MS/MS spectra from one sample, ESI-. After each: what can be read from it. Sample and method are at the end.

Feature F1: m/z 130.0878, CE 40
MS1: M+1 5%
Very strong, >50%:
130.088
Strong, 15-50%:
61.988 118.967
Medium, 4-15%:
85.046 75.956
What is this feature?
Ion formula C6H12NO2-; adduct and structure open. RT = 4.0 min

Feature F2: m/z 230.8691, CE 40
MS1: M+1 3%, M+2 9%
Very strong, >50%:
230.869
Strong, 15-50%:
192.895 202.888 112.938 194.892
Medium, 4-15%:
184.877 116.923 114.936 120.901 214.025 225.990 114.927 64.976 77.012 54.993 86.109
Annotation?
Likely inorganic or metal-containing ion. (p = 0.80). RT = 4.1 min

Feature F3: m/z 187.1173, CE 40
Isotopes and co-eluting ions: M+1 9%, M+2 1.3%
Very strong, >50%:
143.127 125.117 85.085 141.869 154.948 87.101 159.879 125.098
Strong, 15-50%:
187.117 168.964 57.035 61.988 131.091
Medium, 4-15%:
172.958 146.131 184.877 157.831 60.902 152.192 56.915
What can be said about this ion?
Losses from the precursor: CO2 to 143.127. Formula: undetermined. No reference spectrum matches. RT = 3.8 min

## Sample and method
Species: Homo sapiens
MS platform: Thermo Q Exactive HF-X Orbitrap
Method: reversed phase C18, negative mode
Material: monocytes (cultured cells)
Treatment: beta-glucan plus physiologic carbon sources
This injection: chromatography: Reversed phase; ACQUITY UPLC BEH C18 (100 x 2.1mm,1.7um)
Data set: Lactate activates trained immunity by fueling the tricarboxylic acid cycle and regulating histone lactylation
